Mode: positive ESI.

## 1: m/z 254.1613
195.1129 (int. 100)(C10H15N2O2+ (loss of CH5N3))  254.1612 (int. 78)(C11H20N5O2+ precursor)  70.0651 (int. 19)(C4H8N+)  125.0710 (int. 19)(C6H9N2O+)  167.1180 (int. 18)(C9H15N2O+ (loss of C2H5N3O))  98.0601 (int. 15)(C5H8NO+)  194.1289 (int. 11)(C10H16N3O+ (loss of CH4N2O))  237.1347 (int. 5)(C11H17N4O2+ (loss of NH3))  122.0965 (int. 4)
Identity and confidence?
[M+H]+ of C11H19N5O2; a weak lead is Verpacamide A, NC(N)=NCCCC1NC(=O)C2CCCN2C1=O or something close to it. Likely class: Carboxylic acids and derivatives. RT = 142 s.
Ranked candidates for C11H19N5O2 [M+H]+: 0.60 Verpacamide A, NC(N)=NCCCC1NC(=O)C2CCCN2C1=O; 0.40 none of these

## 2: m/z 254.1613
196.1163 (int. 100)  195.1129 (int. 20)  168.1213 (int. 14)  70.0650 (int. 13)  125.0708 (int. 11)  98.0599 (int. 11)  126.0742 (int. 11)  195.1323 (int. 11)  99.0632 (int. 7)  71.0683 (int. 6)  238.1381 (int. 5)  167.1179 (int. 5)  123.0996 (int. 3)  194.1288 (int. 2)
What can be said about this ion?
Tentative composition C11H20N5O2+. Much of the strong signal is not assigned to this ion. RT = 142 s

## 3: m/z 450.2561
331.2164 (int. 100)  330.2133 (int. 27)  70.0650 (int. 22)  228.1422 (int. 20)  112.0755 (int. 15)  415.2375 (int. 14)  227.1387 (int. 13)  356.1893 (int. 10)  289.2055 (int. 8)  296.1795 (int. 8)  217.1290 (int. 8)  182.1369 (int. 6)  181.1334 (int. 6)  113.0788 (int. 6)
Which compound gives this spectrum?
Fragments with one fitting formula: 112.0755 C6H10NO+, 70.0650 C4H8N+. RT = 142 s

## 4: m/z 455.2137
275.1390 (int. 100)(C15H19N2O3+)  84.0807 (int. 46)(C5H10N+)  372.1922 (int. 37)  420.2132 (int. 30)  294.1814 (int. 25)(C15H24N3O3+)  229.1336 (int. 25)(C14H17N2O+)  82.0650 (int. 21)(C5H8N+)  229.1184 (int. 20)(C10H17N2O4+)  70.0650 (int. 18)(C4H8N+)  230.1216 (int. 17)  438.2234 (int. 17)  336.1918 (int. 15)(C17H26N3O4+)  403.1867 (int. 14)  126.0913 (int. 14)(C7H12NO+)
Annotation?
Likely formula C20H30N4O8 ([M+H]+, ion C20H31N4O8+). A better scan would help confirm this. RT = 142 s

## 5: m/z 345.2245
345.2250 (int. 100)(C14H29N6O4+ precursor)  175.1192 (int. 27)(C6H15N4O2+)  86.0965 (int. 24)(C5H12N+)  70.0652 (int. 19)(C4H8N+)  215.1142 (int. 12)(C8H15N4O3+)  158.0926 (int. 11)(C6H12N3O2+)  116.0707 (int. 8)(C5H10NO2+)  328.1984 (int. 6)(C14H26N5O4+ (loss of NH3))  112.0870 (int. 6)(C5H10N3+)  232.1409 (int. 5)(C8H18N5O3+)  60.0557 (int. 5)  115.0867 (int. 4)(C5H11N2O+)  172.1084 (int. 3)(C7H14N3O2+)  100.0506 (int. 3)(C3H6N3O+)
Which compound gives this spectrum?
[M+H]+ of C14H28N6O4; a weak lead is Gly-Ile-Arg, CCC(C)C(NC(=O)CN)C(=O)NC(CCCN=C(N)N)C(=O)O or something close to it. Likely class: Polypeptides. RT = 143 s

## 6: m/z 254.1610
195.1126 (int. 100)(C10H15N2O2+ (loss of CH5N3))  254.1609 (int. 78)(C11H20N5O2+ precursor)  125.0707 (int. 19)(C6H9N2O+)  70.0650 (int. 19)(C4H8N+)  167.1177 (int. 18)(C9H15N2O+ (loss of C2H5N3O))  98.0599 (int. 16)(C5H8NO+)  194.1286 (int. 11)(C10H16N3O+ (loss of CH4N2O))  237.1344 (int. 5)(C11H17N4O2+ (loss of NH3))  122.0962 (int. 4)(C8H12N+)
Identity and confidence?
[M+H]+ of C11H19N5O2; a weak lead is Verpacamide A, NC(N)=NCCCC1NC(=O)C2CCCN2C1=O or something close to it. Likely class: Carboxylic acids and derivatives. RT = 145 s.
Ranked candidates for C11H19N5O2 [M+H]+: 0.59 Verpacamide A, NC(N)=NCCCC1NC(=O)C2CCCN2C1=O; 0.41 none of these

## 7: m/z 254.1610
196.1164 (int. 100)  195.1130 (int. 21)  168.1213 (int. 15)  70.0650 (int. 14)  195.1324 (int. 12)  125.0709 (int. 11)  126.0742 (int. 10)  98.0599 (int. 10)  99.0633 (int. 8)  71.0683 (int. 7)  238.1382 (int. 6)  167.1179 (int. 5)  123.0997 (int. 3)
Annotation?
Tentative composition C11H20N5O2+. Much of the strong signal is not assigned to this ion. RT = 146 s

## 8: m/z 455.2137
229.1185 (int. 100)(C10H17N2O4+)  70.0651 (int. 46)(C4H8N+)  183.1130 (int. 45)(C9H15N2O2+)  181.0974 (int. 41)(C9H13N2O2+)  102.0550 (int. 41)(C4H8NO2+)  209.0923 (int. 38)(C10H13N2O3+)  338.1350 (int. 38)(C15H20N3O6+)  84.0444 (int. 35)(C4H6NO+)  247.1290 (int. 19)(C10H19N2O5+)  72.0808 (int. 17)(C4H10N+)  118.0863 (int. 13)(C5H12NO2+)  409.2087 (int. 9)(C19H29N4O6+ (loss of CH2O2))  211.1076 (int. 5)(C10H15N2O3+)  455.2193 (int. 4)
What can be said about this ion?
Likely formula C20H30N4O8 ([M+H]+, ion C20H31N4O8+). Likely class: Polypeptides. RT = 146 s.
Ranked candidates for C20H32N4O9 [M+H-H2O]+: 0.10 CC(C)C(NC(=O)C(CCC(=O)O)NC(=O)C1CCCN1C(=O)C(N)CCC(=O)O)C(=O)O (in silico); 0.90 none of these

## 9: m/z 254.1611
195.1126 (int. 100)(C10H15N2O2+ (loss of CH5N3))  254.1609 (int. 70)(C11H20N5O2+ precursor)  125.0707 (int. 18)(C6H9N2O+)  167.1177 (int. 18)(C9H15N2O+ (loss of C2H5N3O))  70.0650 (int. 18)(C4H8N+)  98.0599 (int. 15)(C5H8NO+)  194.1286 (int. 11)(C10H16N3O+ (loss of CH4N2O))  237.1344 (int. 5)(C11H17N4O2+ (loss of NH3))  122.0962 (int. 4)(C8H12N+)
Best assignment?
[M+H]+ of C11H19N5O2; a weak lead is Verpacamide A, NC(N)=NCCCC1NC(=O)C2CCCN2C1=O or something close to it. RT = 149 s.
Ranked candidates for C11H19N5O2 [M+H]+: 0.60 Verpacamide A, NC(N)=NCCCC1NC(=O)C2CCCN2C1=O; 0.40 none of these

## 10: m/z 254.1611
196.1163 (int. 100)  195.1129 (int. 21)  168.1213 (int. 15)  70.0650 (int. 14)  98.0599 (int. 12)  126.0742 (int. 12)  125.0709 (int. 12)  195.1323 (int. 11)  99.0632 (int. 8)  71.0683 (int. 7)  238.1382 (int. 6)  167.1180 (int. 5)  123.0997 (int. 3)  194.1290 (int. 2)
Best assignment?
Tentative composition C11H20N5O2+. Much of the strong signal is not assigned to this ion. RT = 149 s

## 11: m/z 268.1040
136.0618 (int. 100)(C5H6N5+)  137.0652 (int. 96)  137.0590 (int. 32)  110.0713 (int. 4)
Which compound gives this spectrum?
Tentatively Adenosine, Nc1ncnc2c1ncn2C1OC(CO)C(O)C1O (C10H13N5O4, [M+H]+). Likely class: Purine nucleosides. RT = 150 s.
Ranked candidates for C10H13N5O4 [M+H]+: 0.60 Adenosine, Nc1ncnc2c1ncn2C1OC(CO)C(O)C1O; 0.09 Nc1ncnc2c1ncn2C(CO)OC(C=O)CO; 0.31 none of these

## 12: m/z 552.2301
203.1029 (int. 100)(C8H15N2O4+)  136.0757 (int. 43)(C8H10NO+)  366.1670 (int. 10)(C19H26O7+•)  350.1355 (int. 6)  552.2327 (int. 5)(C24H34N5O10+ precursor)  305.1140 (int. 4)  159.0765 (int. 3)  187.0713 (int. 3)  261.1238 (int. 3)  119.0492 (int. 2)  185.0922 (int. 2)
Annotation?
[M+H]+ of C24H33N5O10; a weak lead is CC(NC(=O)C(N)CC(=O)O)C(=O)NC(Cc1ccc(O)cc1)C(=O)N1CCCC1C(=O)NC(CO)C(=O)O or something close to it. Likely class: Polypeptides. RT = 151 s.
Ranked candidates for C24H33N5O10 [M+H]+: 0.54 CC(NC(=O)C(N)CC(=O)O)C(=O)NC(Cc1ccc(O)cc1)C(=O)N1CCCC1C(=O)NC(CO)C(=O)O; 0.46 none of these

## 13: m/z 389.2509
389.2513 (int. 100)(C16H33N6O5+ precursor)  175.1191 (int. 17)(C6H15N4O2+)  86.0964 (int. 17)(C5H12N+)  187.1443 (int. 13)(C9H19N2O2+)  70.0651 (int. 13)(C4H8N+)  288.2032 (int. 10)(C12H26N5O3+)  253.1661 (int. 6)(C12H21N4O2+)  158.0926 (int. 4)(C6H12N3O2+)  112.0870 (int. 4)(C5H10N3+)  259.1404 (int. 3)(C10H19N4O4+)  116.0707 (int. 3)(C5H10NO2+)  345.2249 (int. 3)(C14H29N6O4+ (loss of C2H4O))  74.0600 (int. 3)(C3H8NO+)  276.1670 (int. 3)(C10H22N5O4+)
Best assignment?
[M+H]+ of C16H32N6O5; a weak lead is Ile-Arg-Thr, CCC(C)C(N)C(=O)NC(CCCN=C(N)N)C(=O)NC(C(=O)O)C(C)O or something close to it. Likely class: Polypeptides. RT = 151 s.
Ranked candidates for C16H32N6O5 [M+H]+: 0.15 Ile-Arg-Thr, CCC(C)C(N)C(=O)NC(CCCN=C(N)N)C(=O)NC(C(=O)O)C(C)O; 0.85 none of these

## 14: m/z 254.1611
195.1130 (int. 100)(C10H15N2O2+ (loss of CH5N3))  254.1614 (int. 75)(C11H20N5O2+ precursor)  125.0711 (int. 19)(C6H9N2O+)  70.0652 (int. 17)(C4H8N+)  167.1181 (int. 17)(C9H15N2O+ (loss of C2H5N3O))  98.0601 (int. 14)(C5H8NO+)  194.1291 (int. 11)(C10H16N3O+ (loss of CH4N2O))  237.1349 (int. 5)(C11H17N4O2+ (loss of NH3))  122.0966 (int. 4)  97.0761 (int. 2)
What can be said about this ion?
[M+H]+ of C11H19N5O2; a weak lead is Verpacamide A, NC(N)=NCCCC1NC(=O)C2CCCN2C1=O or something close to it. RT = 152 s.
Ranked candidates for C11H19N5O2 [M+H]+: 0.60 Verpacamide A, NC(N)=NCCCC1NC(=O)C2CCCN2C1=O; 0.40 none of these

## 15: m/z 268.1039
110.0713 (int. 100)(C5H8N3+)  136.0619 (int. 82)(C5H6N5+)  137.0652 (int. 80)  221.1035 (int. 57)  148.0870 (int. 42)(C8H10N3+)  193.1086 (int. 33)(C9H13N4O+ (loss of CHNO3))  137.0590 (int. 27)  166.0613 (int. 22)(C7H8N3O2+)  95.0604 (int. 20)(C5H7N2+)  196.0905 (int. 18)  165.0773 (int. 17)(C7H9N4O+)  241.1120 (int. 16)  120.0557 (int. 14)(C6H6N3+)  82.0526 (int. 13)
What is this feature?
[M+H]+ of C10H13N5O4; a weak lead is Adenosine, Nc1ncnc2c1ncn2C1OC(CO)C(O)C1O or something close to it. RT = 154 s.
Ranked candidates for C10H13N5O4 [M+H]+: 0.25 Adenosine, Nc1ncnc2c1ncn2C1OC(CO)C(O)C1O; 0.75 none of these

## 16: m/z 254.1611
196.1161 (int. 100)  165.1385 (int. 65)(C10H17N2+ (loss of CH3N3O2))  95.0602 (int. 33)(C5H7N2+)  109.0759 (int. 33)(C6H9N2+)  195.1127 (int. 21)(C10H15N2O2+ (loss of CH5N3))  70.0650 (int. 17)(C4H8N+)  168.1211 (int. 14)  149.0708 (int. 14)(C8H9N2O+)  185.0920 (int. 13)  125.0708 (int. 12)(C6H9N2O+)  98.0599 (int. 12)(C5H8NO+)  126.0741 (int. 11)  195.1321 (int. 11)  167.0814 (int. 9)(C8H11N2O2+ (loss of C3H9N3))
Which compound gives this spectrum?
Ion formula C11H20N5O2+; adduct and structure open. A better scan would help confirm this. RT = 154 s

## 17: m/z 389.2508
389.2513 (int. 100)(C16H33N6O5+ precursor)  288.2032 (int. 16)(C12H26N5O3+)  70.0651 (int. 14)(C4H8N+)  86.0964 (int. 13)(C5H12N+)  175.1191 (int. 12)(C6H15N4O2+)  253.1662 (int. 7)(C12H21N4O2+)  276.1670 (int. 6)(C10H22N5O4+)  259.1404 (int. 5)(C10H19N4O4+)  112.0870 (int. 5)(C5H10N3+)  187.1443 (int. 4)(C9H19N2O2+)  372.2245 (int. 4)(C16H30N5O5+ (loss of NH3))  270.1927 (int. 3)(C12H24N5O2+)  115.0867 (int. 3)(C5H11N2O+)  158.0925 (int. 3)(C6H12N3O2+)
Annotation?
[M+H]+ of C16H32N6O5; a weak lead is Ile-Arg-Thr, CCC(C)C(N)C(=O)NC(CCCN=C(N)N)C(=O)NC(C(=O)O)C(C)O or something close to it. RT = 155 s.
Ranked candidates for C16H32N6O5 [M+H]+: 0.15 Ile-Arg-Thr, CCC(C)C(N)C(=O)NC(CCCN=C(N)N)C(=O)NC(C(=O)O)C(C)O; 0.85 none of these

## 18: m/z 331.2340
129.1021 (int. 100)(C6H13N2O+)  84.0806 (int. 99)(C5H10N+)  331.2343 (int. 35)(C15H31N4O4+ precursor)  197.1649 (int. 16)(C11H21N2O+)  86.0963 (int. 15)(C5H12N+)  242.1863 (int. 11)(C12H24N3O2+ (loss of C3H7NO2))  101.1072 (int. 6)(C5H13N2+)  203.1391 (int. 5)(C9H19N2O3+)  209.1285 (int. 5)  152.1434 (int. 4)  225.1596 (int. 4)  224.1759 (int. 4)  214.1914 (int. 3)  314.2081 (int. 2)
Which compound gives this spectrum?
[M+H]+ of C15H30N4O4; a weak lead is Lys-Ala-Leu, CC(C)CC(NC(=O)C(C)NC(=O)C(N)CCCCN)C(=O)O or something close to it. Likely class: Polypeptides. RT = 155 s.
Ranked candidates for C15H30N4O4 [M+H]+: 0.30 Lys-Ala-Ile, CCC(C)C(NC(=O)C(C)NC(=O)C(N)CCCCN)C(=O)O; 0.12 Lys-Ala-Leu, CC(C)CC(NC(=O)C(C)NC(=O)C(N)CCCCN)C(=O)O; 0.05 Lys-Ile-Ala, CCC(C)C(NC(=O)C(N)CCCCN)C(=O)NC(C)C(=O)O; 0.53 none of these

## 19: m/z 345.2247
345.2249 (int. 100)(C14H29N6O4+ precursor)  70.0652 (int. 32)(C4H8N+)  225.1712 (int. 18)(C11H21N4O+)  328.1983 (int. 12)(C14H26N5O4+ (loss of NH3))  112.0870 (int. 11)(C5H10N3+)  86.0965 (int. 9)(C5H12N+)  183.1494 (int. 7)(C10H19N2O+)  157.1086 (int. 6)(C6H13N4O+)  60.0557 (int. 4)  297.1449 (int. 4)  242.1978 (int. 3)(C11H24N5O+)  270.1924 (int. 3)(C12H24N5O2+ (loss of C2H5NO2))  140.0819 (int. 3)(C6H10N3O+)  175.1191 (int. 3)(C6H15N4O2+)
Annotation?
[M+H]+ of C14H28N6O4; a weak lead is Arg-Leu-Gly, CC(C)CC(NC(=O)C(N)CCCN=C(N)N)C(=O)NCC(=O)O or something close to it. Likely class: Polypeptides. RT = 157 s.
Ranked candidates for C14H28N6O4 [M+H]+: 0.19 Arg-Leu-Gly, CC(C)CC(NC(=O)C(N)CCCN=C(N)N)C(=O)NCC(=O)O; 0.08 Arg-Ile-Gly, CCC(C)C(NC(=O)C(N)CCCN=C(N)N)C(=O)NCC(=O)O; 0.73 none of these

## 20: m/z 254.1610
195.1127 (int. 100)(C10H15N2O2+ (loss of CH5N3))  254.1610 (int. 72)(C11H20N5O2+ precursor)  70.0650 (int. 17)(C4H8N+)  167.1178 (int. 17)(C9H15N2O+ (loss of C2H5N3O))  125.0708 (int. 17)(C6H9N2O+)  98.0599 (int. 14)(C5H8NO+)  194.1287 (int. 11)(C10H16N3O+ (loss of CH4N2O))  237.1345 (int. 5)(C11H17N4O2+ (loss of NH3))  122.0963 (int. 3)
What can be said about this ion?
[M+H]+ of C11H19N5O2; a weak lead is Verpacamide A, NC(N)=NCCCC1NC(=O)C2CCCN2C1=O or something close to it. Likely class: Carboxylic acids and derivatives. RT = 158 s.
Ranked candidates for C11H19N5O2 [M+H]+: 0.60 Verpacamide A, NC(N)=NCCCC1NC(=O)C2CCCN2C1=O; 0.40 none of these

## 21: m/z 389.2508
389.2510 (int. 100)(C16H33N6O5+ precursor)  70.0651 (int. 23)(C4H8N+)  276.1667 (int. 16)(C10H22N5O4+)  288.2031 (int. 9)(C12H26N5O3+)  112.0869 (int. 8)(C5H10N3+)  86.0964 (int. 6)(C5H12N+)  372.2246 (int. 6)(C16H30N5O5+ (loss of NH3))  259.1401 (int. 5)(C10H19N4O4+)  213.1347 (int. 5)(C9H17N4O2+)  253.1659 (int. 4)(C12H21N4O2+)  175.1190 (int. 4)(C6H15N4O2+)  157.1084 (int. 4)(C6H13N4O+)  258.1561 (int. 3)(C10H20N5O3+)  371.2403 (int. 3)(C16H31N6O4+ (loss of H2O))
Which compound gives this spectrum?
[M+H]+ of C16H32N6O5; a weak lead is Ile-Arg-Thr, CCC(C)C(N)C(=O)NC(CCCN=C(N)N)C(=O)NC(C(=O)O)C(C)O or something close to it. Likely class: Polypeptides. RT = 161 s.
Ranked candidates for C16H32N6O5 [M+H]+: 0.15 Ile-Arg-Thr, CCC(C)C(N)C(=O)NC(CCCN=C(N)N)C(=O)NC(C(=O)O)C(C)O; 0.85 none of these

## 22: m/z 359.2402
359.2404 (int. 100)(C15H31N6O4+ precursor)  70.0652 (int. 23)(C4H8N+)  86.0965 (int. 17)(C5H12N+)  288.2032 (int. 13)(C12H26N5O3+ (loss of C3H5NO))  175.1191 (int. 12)(C6H15N4O2+)  112.0870 (int. 8)(C5H10N3+)  229.1298 (int. 7)(C9H17N4O3+)  246.1562 (int. 7)(C9H20N5O3+)  183.1242 (int. 6)(C8H15N4O+)  253.1661 (int. 6)(C12H21N4O2+)  342.2138 (int. 6)(C15H28N5O4+ (loss of NH3))  157.1337 (int. 5)(C8H17N2O+)  115.0867 (int. 4)(C5H11N2O+)  158.0926 (int. 3)(C6H12N3O2+)
Best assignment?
[M+H]+ of C15H30N6O4; a weak lead is Arg-Ala-Ile, CCC(C)C(NC(=O)C(C)NC(=O)C(N)CCCN=C(N)N)C(=O)O or something close to it. Likely class: Polypeptides. A better scan would help confirm this. RT = 162 s.
Ranked candidates for C15H30N6O4 [M+H]+: 0.25 Arg-Ala-Ile, CCC(C)C(NC(=O)C(C)NC(=O)C(N)CCCN=C(N)N)C(=O)O; 0.03 Arg-Ala-Leu, CC(C)CC(NC(=O)C(C)NC(=O)C(N)CCCN=C(N)N)C(=O)O; 0.72 none of these

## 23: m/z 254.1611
195.1127 (int. 100)(C10H15N2O2+ (loss of CH5N3))  254.1610 (int. 75)(C11H20N5O2+ precursor)  125.0708 (int. 17)(C6H9N2O+)  167.1178 (int. 17)(C9H15N2O+ (loss of C2H5N3O))  70.0650 (int. 15)(C4H8N+)  98.0599 (int. 14)(C5H8NO+)  194.1287 (int. 11)(C10H16N3O+ (loss of CH4N2O))  237.1345 (int. 5)(C11H17N4O2+ (loss of NH3))  122.0963 (int. 3)
Identity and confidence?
[M+H]+ of C11H19N5O2; a weak lead is Verpacamide A, NC(N)=NCCCC1NC(=O)C2CCCN2C1=O or something close to it. Likely class: Carboxylic acids and derivatives. RT = 163 s.
Ranked candidates for C11H19N5O2 [M+H]+: 0.60 Verpacamide A, NC(N)=NCCCC1NC(=O)C2CCCN2C1=O; 0.40 none of these

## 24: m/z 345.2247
345.2251 (int. 100)(C14H29N6O4+ precursor)  70.0650 (int. 40)(C4H8N+)  225.1711 (int. 21)(C11H21N4O+)  72.0806 (int. 15)(C4H10N+)  328.1985 (int. 13)(C14H26N5O4+ (loss of NH3))  112.0868 (int. 13)(C5H10N3+)  147.1128 (int. 11)(C6H15N2O2+)  183.1493 (int. 8)(C10H19N2O+)  86.0963 (int. 8)(C5H12N+)  171.1492 (int. 7)(C9H19N2O+)  84.0807 (int. 7)(C5H10N+)  157.1084 (int. 7)(C6H13N4O+)  130.0862 (int. 6)(C6H12NO2+)  140.0818 (int. 5)(C6H10N3O+)
Which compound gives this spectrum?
[M+H]+ of C14H28N6O4; a weak lead is Arg-Leu-Gly, CC(C)CC(NC(=O)C(N)CCCN=C(N)N)C(=O)NCC(=O)O or something close to it. Likely class: Polypeptides. RT = 163 s.
Ranked candidates for C14H28N6O4 [M+H]+: 0.19 Arg-Leu-Gly, CC(C)CC(NC(=O)C(N)CCCN=C(N)N)C(=O)NCC(=O)O; 0.08 Arg-Ile-Gly, CCC(C)C(NC(=O)C(N)CCCN=C(N)N)C(=O)NCC(=O)O; 0.73 none of these

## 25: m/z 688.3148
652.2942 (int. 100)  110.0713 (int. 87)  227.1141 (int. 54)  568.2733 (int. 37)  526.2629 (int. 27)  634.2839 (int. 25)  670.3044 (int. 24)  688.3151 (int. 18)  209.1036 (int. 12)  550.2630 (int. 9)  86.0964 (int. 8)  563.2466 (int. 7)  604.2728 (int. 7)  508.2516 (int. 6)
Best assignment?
Neutral losses: H2O to 670.3044, 2 H2O to 652.2942, C6H10O5 to 526.2629. Fragments with one fitting formula: 110.0713 C5H8N3+, 86.0964 C5H12N+. RT = 164 s

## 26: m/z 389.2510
389.2512 (int. 100)(C16H33N6O5+ precursor)  70.0651 (int. 23)(C4H8N+)  288.2032 (int. 12)(C12H26N5O3+)  225.1711 (int. 10)(C11H21N4O+)  112.0869 (int. 9)(C5H10N3+)  86.0964 (int. 9)(C5H12N+)  276.1669 (int. 7)(C10H22N5O4+)  157.1084 (int. 7)(C6H13N4O+)  270.1925 (int. 6)(C12H24N5O2+)  372.2246 (int. 5)(C16H30N5O5+ (loss of NH3))  183.1492 (int. 5)(C10H19N2O+)  327.2506 (int. 4)(C15H31N6O2+ (loss of CH2O3))  253.1661 (int. 4)(C12H21N4O2+)  242.1976 (int. 4)(C11H24N5O+)
Annotation?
[M+H]+ of C16H32N6O5; a weak lead is Arg-Thr-Ile, CCC(C)C(NC(=O)C(NC(=O)C(N)CCCN=C(N)N)C(C)O)C(=O)O or something close to it. Likely class: Polypeptides. RT = 165 s

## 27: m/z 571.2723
187.1079 (int. 100)(C8H15N2O3+)  367.1617 (int. 33)(C16H23N4O6+)  268.0931 (int. 27)(C11H14N3O5+)  385.1724 (int. 18)  286.1037 (int. 18)(C11H16N3O6+)  185.0559 (int. 12)  339.1667 (int. 9)(C15H23N4O5+)  240.0982 (int. 5)(C10H14N3O4+)  143.0454 (int. 5)(C5H7N2O3+)  74.0600 (int. 5)(C3H8NO+)  258.1087 (int. 4)  357.1772 (int. 4)  286.1767 (int. 2)
Annotation?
Likely formula C24H38N6O10 ([M+H]+, ion C24H39N6O10+). RT = 165 s

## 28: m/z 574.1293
136.0619 (int. 100)(C5H6N5+)  574.1304 (int. 20)(C19H25N7O12P+ precursor)  97.0284 (int. 12)(C5H5O2+)  268.1043 (int. 7)(C10H14N5O4+)  348.0709 (int. 7)  227.0665 (int. 3)  462.1029 (int. 2)
Best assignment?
Likely formula C19H24N7O12P ([M+H]+, ion C19H25N7O12P+). RT = 165 s.
Ranked candidates for C19H24N7O12P [M+H]+: 0.25 Nc1ncnc2c1ncn2C1OC(CO)C(OP(=O)(O)OCC2OC(n3ccc(=O)[nH]c3=O)C(O)C2O)C1O; 0.17 Uridylyladenosine, Nc1ncnc2c1ncn2C1OC(COP(=O)(O)OC2C(CO)OC(n3ccc(=O)[nH]c3=O)C2O)C(O)C1O; 0.58 none of these

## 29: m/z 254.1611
195.1126 (int. 100)(C10H15N2O2+ (loss of CH5N3))  254.1609 (int. 78)(C11H20N5O2+ precursor)  125.0708 (int. 16)(C6H9N2O+)  167.1177 (int. 16)(C9H15N2O+ (loss of C2H5N3O))  70.0650 (int. 16)(C4H8N+)  98.0599 (int. 14)(C5H8NO+)  194.1286 (int. 11)(C10H16N3O+ (loss of CH4N2O))  237.1344 (int. 5)(C11H17N4O2+ (loss of NH3))  122.0963 (int. 4)
Which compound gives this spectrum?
[M+H]+ of C11H19N5O2; a weak lead is Verpacamide A, NC(N)=NCCCC1NC(=O)C2CCCN2C1=O or something close to it. RT = 166 s.
Ranked candidates for C11H19N5O2 [M+H]+: 0.60 Verpacamide A, NC(N)=NCCCC1NC(=O)C2CCCN2C1=O; 0.40 none of these

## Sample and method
Instrument: Orbitrap Fusion Lumos
Preparation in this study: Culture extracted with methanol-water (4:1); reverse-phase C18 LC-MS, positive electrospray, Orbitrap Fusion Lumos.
Study design: Bifidobacterium longum was grown for 8 hours with or without a bile salt hydrolase inhibitor (GR-7) and with cholic acid and deoxycholic acid. The study examines how inhibiting bile salt hydrolase changes the metabolome, with media and blank controls.
This injection: extract: methanol-water (4:1); material: culture; method: C18 reverse phase, positive ESI, Orbitrap Fusion Lumos; run type: medium control; treatment: cholic acid and deoxycholic acid without GR-7
Title: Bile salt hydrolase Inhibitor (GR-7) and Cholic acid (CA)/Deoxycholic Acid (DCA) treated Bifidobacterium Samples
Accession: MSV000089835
